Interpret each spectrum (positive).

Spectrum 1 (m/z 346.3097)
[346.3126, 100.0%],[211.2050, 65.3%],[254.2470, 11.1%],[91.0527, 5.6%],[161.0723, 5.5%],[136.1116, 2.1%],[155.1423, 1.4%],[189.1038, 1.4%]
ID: Formula candidates: C23H40NO+ (score 0.88, explains 61%). The first would be C23H39NO as [M+H]+. Under C23H40NO+: fragment formulas: 254.2470 C16H32NO+, 211.2050 C14H27O+. Retention 512 s.

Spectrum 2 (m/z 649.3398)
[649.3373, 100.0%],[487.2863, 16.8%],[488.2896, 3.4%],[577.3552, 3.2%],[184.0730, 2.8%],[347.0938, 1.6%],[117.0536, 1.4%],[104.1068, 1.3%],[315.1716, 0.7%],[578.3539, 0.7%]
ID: Likely formula C29H54O14 ([M+Na]+, ion C29H54NaO14+). Likely class: Glycerolipids. Retention 513 s.
Fragment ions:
117.0536 C5H9O3+
184.0730 C9H12O4+•
347.0938 C12H20NaO10+
487.2863 C23H44NaO9+
649.3373 C29H54NaO14+ (precursor)

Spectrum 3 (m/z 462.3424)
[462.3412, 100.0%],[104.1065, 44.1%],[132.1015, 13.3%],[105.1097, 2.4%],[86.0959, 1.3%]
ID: Tentatively LDGCC 14:0, CCCCCCCCCCCCCC(=O)OCC(O)COC(OCC[N+](C)(C)C)C(=O)[O-] or a related isomer (C24H47NO7, [M+H]+). Retention 523 s.
Candidates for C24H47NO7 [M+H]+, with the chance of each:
LDGCC 14:0, CCCCCCCCCCCCCC(=O)OCC(O)COC(OCC[N+](C)(C)C)C(=O)[O-]: 63%
something else: 37%
Fragment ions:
104.1065 C5H14NO+
132.1015 C6H14NO2+
462.3412 C24H48NO7+ (precursor)

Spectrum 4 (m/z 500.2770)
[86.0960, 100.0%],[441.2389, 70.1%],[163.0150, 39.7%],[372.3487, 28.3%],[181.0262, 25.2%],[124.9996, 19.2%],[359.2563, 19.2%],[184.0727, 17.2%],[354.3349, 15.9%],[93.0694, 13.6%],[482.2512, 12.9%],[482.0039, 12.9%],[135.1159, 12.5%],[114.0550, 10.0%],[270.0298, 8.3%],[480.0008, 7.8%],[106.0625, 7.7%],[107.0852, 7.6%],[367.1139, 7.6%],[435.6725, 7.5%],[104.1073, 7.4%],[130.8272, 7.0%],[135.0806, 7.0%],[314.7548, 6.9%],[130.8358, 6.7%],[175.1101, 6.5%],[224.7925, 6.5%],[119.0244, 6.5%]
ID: Ion formula probably C25H43NO7P+. A better scan would help confirm this. Retention 524 s.
Fragment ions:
86.0960 C5H12N+
93.0694 C7H9+
104.1073 C5H14NO+
107.0852 C8H11+
114.0550 C5H8NO2+
124.9996 C2H6O4P+
135.0806 C9H11O+
135.1159 C10H15+
163.0150 C5H8O4P+
175.1101 C12H15O+
181.0262 C5H10O5P+
184.0727 C5H15NO4P+
359.2563 C23H35O3+
441.2389 C23H38O6P+

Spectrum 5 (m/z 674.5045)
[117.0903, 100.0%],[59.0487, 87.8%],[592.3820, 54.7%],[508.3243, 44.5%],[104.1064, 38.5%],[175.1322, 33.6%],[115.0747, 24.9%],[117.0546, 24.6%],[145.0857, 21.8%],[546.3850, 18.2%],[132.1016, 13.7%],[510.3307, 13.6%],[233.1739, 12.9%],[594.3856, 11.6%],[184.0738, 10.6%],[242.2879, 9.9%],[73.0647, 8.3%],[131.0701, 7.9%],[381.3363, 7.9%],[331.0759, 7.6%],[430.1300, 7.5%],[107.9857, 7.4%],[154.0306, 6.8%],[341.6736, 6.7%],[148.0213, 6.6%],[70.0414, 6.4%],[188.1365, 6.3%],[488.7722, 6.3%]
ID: Ion formula probably C33H72NO12+. Retention 525 s.
Fragment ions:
59.0487 C3H7O+
73.0647 C4H9O+
115.0747 C6H11O2+
117.0546 C5H9O3+
117.0903 C6H13O2+
131.0701 C6H11O3+
145.0857 C7H13O3+
175.1322 C9H19O3+
233.1739 C12H25O4+

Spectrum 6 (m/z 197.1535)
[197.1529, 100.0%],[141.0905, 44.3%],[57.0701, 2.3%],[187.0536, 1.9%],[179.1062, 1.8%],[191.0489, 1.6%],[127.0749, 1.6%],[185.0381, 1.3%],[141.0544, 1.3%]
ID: Likely formula C12H20O2 ([M+H]+, ion C12H21O2+). A better scan would help confirm this. Retention 533 s.
Candidates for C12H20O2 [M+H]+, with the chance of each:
2-tert-butyl-5,5-dimethylcyclohexane-1,3-dione, CC1(C)CC(=O)C(C(C)(C)C)C(=O)C1: 11%
something else: 89%
Fragment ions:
57.0701 C4H9+
141.0905 C8H13O2+
197.1529 C12H21O2+ (precursor)

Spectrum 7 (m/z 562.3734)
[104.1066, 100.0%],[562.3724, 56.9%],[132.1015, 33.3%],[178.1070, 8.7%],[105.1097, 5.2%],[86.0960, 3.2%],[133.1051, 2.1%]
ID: Tentatively LDGCC 22:6, CCC=CCC=CCC=CCC=CCC=CCC=CCCC(=O)OCC(O)COC(OCC[N+](C)(C)C)C(=O)[O-] or a related isomer (C32H51NO7, [M+H]+). Retention 534 s.
Candidates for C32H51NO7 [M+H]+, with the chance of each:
LDGCC 22:6, CCC=CCC=CCC=CCC=CCC=CCC=CCCC(=O)OCC(O)COC(OCC[N+](C)(C)C)C(=O)[O-]: 66%
CCC=CCC=CCC=CCC=CCC=CCC=CCCC(=O)OC(CO)COC(OCC[N+](C)(C)C)C(=O)[O-] (in silico): 3%
something else: 31%
Fragment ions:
104.1066 C5H14NO+
132.1015 C6H14NO2+
178.1070 C7H16NO4+
562.3724 C32H52NO7+ (precursor)

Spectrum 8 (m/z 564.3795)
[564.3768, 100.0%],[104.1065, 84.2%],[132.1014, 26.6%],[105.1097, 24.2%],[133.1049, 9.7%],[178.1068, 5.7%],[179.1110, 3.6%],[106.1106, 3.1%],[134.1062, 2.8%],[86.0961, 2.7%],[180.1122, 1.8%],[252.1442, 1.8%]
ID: Tentatively LDGCC 22:6, CCC=CCC=CCC=CCC=CCC=CCC=CCCC(=O)OCC(O)COC(OCC[N+](C)(C)C)C(=O)[O-] or a related isomer (C32H51NO7, [M+H]+). What was isolated is the M+2 isotope of that ion. Retention 535 s.

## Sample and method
Source given for the study: environmental samples
Instrument: LTQ Orbitrap Elite
Setting: pier ocean water
Method: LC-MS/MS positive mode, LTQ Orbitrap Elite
Latitude and longitude as deposited: 32.58 N, 117.14 W
Material: seawater or river water
Site: Imperial Beach
Extract: PPL solid-phase extraction
Data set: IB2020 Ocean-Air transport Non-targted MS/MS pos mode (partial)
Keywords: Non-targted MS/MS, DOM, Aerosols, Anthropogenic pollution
